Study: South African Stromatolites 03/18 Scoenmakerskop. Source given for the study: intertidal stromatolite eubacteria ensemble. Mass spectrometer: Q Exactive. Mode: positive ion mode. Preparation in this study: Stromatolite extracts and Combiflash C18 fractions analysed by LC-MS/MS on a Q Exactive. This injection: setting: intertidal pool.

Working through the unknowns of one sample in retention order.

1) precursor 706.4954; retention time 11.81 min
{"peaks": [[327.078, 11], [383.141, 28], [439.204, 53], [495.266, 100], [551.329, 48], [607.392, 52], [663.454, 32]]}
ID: Ranked ion formulas (unconfirmed): C46H64N3O3+ 0.19. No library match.

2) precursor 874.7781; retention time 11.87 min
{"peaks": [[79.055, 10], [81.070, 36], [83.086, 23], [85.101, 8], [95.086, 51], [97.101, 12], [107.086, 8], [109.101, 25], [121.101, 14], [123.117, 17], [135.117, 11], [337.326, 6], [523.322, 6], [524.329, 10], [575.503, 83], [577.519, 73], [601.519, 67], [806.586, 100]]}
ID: Low-mass fragments fit 135.117 C10H15+, 123.117 C9H15+, 121.101 C9H13+, 109.101 C8H13+, 107.086 C8H11+, 97.101 C7H13+, 95.086 C7H11+, 85.101 C6H13+, 83.086 C6H11+, 81.070 C6H9+, 79.055 C6H7+. Formula: undetermined. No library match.

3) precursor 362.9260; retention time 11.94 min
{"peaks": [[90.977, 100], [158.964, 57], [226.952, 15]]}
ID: Probably not a sample metabolite as such: salt cluster ion, C5H5O10Na6+. (p = 0.94)

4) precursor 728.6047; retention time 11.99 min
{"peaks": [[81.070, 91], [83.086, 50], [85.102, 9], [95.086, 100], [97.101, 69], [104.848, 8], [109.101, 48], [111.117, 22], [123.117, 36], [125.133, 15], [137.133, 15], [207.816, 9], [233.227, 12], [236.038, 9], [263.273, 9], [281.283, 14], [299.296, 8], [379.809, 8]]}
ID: Tentative composition C42H82NO8+. (p = 0.77).
Peak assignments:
81.070 C6H9+
83.086 C6H11+
85.102 C6H13+
95.086 C7H11+
97.101 C7H13+
109.101 C8H13+
111.117 C8H15+
123.117 C9H15+
125.133 C9H17+
137.133 C10H17+
233.227 C17H29+
263.273 C19H35+
281.283 C19H37O+
299.296 C19H39O2+

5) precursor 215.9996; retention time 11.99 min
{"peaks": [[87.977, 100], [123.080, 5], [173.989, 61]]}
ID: Mass differences fit C2H2O to 173.989. Formula: undetermined. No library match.

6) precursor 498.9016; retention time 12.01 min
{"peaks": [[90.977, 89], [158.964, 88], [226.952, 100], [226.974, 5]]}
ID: Probably not a sample metabolite as such: salt cluster ion, C7H3O10F6Na6+. (p = 0.96)

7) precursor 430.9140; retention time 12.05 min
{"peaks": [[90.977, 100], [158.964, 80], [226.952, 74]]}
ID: Probably not a sample metabolite as such: salt cluster ion, C6H6O12Na7+. (p = 0.84)

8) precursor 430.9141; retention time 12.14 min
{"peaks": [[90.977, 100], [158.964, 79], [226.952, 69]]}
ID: Probably not a sample metabolite as such: salt cluster ion, C6H6O12Na7+. (p = 0.84)
